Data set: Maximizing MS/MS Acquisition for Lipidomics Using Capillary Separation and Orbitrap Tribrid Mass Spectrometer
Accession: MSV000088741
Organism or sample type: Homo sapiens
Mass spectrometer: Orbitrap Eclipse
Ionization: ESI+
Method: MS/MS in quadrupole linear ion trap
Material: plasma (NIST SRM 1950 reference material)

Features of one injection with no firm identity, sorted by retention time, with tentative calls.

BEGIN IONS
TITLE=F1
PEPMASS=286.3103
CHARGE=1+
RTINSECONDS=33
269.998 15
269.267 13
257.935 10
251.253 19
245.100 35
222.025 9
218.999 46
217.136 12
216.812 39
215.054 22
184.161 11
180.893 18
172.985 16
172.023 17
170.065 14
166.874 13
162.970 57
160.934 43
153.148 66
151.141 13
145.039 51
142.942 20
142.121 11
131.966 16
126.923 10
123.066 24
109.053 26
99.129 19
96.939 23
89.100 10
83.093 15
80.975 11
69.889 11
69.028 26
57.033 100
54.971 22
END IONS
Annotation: Best ion formula, uncertain: C18H40NO+. Some main peaks are unassigned, so the spectrum may be mixed.

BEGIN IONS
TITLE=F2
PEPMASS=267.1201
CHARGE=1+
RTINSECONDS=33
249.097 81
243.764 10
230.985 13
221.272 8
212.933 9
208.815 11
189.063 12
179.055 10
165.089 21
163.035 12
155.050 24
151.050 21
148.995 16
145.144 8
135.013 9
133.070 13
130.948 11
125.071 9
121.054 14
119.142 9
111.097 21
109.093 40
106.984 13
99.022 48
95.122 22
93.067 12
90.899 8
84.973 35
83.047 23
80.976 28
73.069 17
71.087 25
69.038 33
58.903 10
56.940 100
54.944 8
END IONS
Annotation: No formula scored well. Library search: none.

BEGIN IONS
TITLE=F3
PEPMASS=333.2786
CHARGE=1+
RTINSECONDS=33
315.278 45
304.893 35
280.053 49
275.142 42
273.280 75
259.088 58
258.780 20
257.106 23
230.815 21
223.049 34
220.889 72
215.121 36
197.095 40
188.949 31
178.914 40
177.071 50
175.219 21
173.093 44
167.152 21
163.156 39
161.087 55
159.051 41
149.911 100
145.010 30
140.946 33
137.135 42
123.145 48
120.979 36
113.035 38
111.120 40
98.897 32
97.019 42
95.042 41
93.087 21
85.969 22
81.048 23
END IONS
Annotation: Best ion formula, uncertain: C22H37O2+. Some main peaks are unassigned, so the spectrum may be mixed.

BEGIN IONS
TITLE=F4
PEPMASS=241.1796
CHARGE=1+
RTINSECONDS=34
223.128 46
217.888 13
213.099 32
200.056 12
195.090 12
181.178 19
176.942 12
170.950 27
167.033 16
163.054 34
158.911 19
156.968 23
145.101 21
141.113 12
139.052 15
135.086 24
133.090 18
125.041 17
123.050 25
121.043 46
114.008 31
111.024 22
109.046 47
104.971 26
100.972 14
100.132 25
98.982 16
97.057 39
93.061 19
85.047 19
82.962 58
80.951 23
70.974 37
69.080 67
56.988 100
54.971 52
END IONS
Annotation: No formula scored well. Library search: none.

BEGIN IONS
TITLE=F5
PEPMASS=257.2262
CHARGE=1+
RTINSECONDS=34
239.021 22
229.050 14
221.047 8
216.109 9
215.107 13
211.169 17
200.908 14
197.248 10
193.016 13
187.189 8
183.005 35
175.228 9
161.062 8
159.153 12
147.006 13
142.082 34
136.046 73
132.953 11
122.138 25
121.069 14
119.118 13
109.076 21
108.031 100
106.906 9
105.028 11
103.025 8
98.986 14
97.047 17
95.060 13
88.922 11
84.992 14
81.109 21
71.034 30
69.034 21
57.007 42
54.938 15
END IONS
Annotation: No formula scored well. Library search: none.

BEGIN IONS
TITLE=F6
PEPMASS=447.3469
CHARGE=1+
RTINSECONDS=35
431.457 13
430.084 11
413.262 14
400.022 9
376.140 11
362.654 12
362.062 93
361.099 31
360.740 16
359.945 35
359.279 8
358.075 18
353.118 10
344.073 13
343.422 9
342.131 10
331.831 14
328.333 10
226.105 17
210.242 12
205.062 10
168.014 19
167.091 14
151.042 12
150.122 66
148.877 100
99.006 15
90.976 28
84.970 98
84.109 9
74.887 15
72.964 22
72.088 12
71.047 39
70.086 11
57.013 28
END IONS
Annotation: Best ion formula, uncertain: C28H47O4+. Some main peaks are unassigned, so the spectrum may be mixed.

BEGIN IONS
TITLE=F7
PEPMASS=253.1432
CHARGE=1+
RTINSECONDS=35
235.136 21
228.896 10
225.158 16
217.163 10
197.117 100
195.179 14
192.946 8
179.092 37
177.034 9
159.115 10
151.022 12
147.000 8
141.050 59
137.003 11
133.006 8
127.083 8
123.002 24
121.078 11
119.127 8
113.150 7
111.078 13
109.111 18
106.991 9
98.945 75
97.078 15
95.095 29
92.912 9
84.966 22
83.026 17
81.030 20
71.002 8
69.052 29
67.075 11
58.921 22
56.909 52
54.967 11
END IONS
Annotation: Best ion formula, uncertain: C14H21O4+. Some main peaks are unassigned, so the spectrum may be mixed.

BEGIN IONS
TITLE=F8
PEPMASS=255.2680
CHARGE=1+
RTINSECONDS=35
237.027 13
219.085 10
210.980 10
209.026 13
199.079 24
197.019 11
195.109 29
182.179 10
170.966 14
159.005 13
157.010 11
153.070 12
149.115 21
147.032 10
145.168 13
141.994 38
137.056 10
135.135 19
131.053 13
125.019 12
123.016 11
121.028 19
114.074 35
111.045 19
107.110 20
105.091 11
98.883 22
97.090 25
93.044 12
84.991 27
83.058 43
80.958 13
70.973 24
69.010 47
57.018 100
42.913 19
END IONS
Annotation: No formula scored well. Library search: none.

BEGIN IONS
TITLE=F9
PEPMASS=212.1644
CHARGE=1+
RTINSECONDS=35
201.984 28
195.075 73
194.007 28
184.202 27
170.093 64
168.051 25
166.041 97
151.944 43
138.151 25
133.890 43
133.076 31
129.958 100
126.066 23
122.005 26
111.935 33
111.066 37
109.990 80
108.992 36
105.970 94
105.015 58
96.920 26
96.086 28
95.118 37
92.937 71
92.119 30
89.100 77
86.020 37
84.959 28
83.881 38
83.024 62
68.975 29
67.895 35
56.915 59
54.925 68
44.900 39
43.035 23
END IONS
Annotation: Best ion formula, uncertain: C12H22NO2+. Some main peaks are unassigned, so the spectrum may be mixed.

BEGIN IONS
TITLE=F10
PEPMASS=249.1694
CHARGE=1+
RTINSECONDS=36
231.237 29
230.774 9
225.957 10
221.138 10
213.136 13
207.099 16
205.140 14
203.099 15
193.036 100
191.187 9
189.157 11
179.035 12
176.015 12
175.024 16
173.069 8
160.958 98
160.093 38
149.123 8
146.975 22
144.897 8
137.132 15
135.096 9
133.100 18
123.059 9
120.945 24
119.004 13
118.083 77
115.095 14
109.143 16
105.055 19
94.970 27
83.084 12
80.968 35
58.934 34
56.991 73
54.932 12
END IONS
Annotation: Precursor loses C2H4 to 221.138. No formula scored well. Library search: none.

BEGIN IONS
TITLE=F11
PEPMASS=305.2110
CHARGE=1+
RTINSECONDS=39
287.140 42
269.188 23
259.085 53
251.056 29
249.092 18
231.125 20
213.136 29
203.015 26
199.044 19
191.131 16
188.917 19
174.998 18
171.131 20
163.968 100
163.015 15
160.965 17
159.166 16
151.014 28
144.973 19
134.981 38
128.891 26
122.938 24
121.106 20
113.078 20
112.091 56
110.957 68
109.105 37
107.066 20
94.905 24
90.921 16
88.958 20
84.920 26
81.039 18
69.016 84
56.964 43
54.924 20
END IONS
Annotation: Best ion formula, uncertain: C19H29O3+. Some main peaks are unassigned, so the spectrum may be mixed.

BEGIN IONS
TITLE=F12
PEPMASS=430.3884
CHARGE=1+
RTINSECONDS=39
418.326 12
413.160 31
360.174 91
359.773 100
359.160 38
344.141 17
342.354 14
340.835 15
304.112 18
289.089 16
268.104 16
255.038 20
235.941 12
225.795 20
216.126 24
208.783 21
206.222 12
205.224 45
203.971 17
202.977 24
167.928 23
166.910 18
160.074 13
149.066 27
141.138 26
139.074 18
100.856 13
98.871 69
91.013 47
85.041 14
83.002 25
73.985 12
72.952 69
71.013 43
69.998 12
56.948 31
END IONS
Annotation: No formula scored well. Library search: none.

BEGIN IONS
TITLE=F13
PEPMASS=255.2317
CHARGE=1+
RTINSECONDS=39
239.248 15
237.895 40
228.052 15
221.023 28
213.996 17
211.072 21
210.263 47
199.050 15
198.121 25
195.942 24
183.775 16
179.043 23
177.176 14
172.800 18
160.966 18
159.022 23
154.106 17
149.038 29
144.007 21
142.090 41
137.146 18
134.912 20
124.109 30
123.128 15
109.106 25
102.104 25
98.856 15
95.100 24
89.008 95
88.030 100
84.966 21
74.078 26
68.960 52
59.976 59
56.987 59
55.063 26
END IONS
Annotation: Best ion formula, uncertain: C16H31O2+. Some main peaks are unassigned, so the spectrum may be mixed.

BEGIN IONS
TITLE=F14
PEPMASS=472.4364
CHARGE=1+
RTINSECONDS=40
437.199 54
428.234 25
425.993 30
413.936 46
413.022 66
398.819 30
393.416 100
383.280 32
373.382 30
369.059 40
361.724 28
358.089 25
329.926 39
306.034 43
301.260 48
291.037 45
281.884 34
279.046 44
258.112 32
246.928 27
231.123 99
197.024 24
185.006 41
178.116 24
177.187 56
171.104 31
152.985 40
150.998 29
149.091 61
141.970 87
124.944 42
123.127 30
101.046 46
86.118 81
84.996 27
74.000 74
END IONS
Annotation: Best ion formula, uncertain: C28H58NO4+. Some main peaks are unassigned, so the spectrum may be mixed.

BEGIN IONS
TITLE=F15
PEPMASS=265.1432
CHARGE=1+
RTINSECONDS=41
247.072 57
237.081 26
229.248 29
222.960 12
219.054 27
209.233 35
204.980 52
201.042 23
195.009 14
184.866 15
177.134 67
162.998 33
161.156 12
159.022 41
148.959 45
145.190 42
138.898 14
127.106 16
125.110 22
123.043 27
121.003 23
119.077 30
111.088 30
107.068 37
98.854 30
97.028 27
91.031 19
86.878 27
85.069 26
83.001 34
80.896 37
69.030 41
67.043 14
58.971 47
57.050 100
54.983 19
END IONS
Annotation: Best ion formula, uncertain: C15H21O4+. Some main peaks are unassigned, so the spectrum may be mixed.

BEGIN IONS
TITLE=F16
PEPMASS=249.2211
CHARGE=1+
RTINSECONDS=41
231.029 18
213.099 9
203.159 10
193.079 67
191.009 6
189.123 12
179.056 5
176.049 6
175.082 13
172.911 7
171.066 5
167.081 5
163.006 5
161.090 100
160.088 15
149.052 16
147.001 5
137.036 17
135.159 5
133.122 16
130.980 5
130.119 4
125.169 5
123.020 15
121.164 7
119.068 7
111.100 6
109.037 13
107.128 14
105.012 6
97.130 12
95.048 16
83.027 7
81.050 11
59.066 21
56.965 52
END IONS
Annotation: No formula scored well. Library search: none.
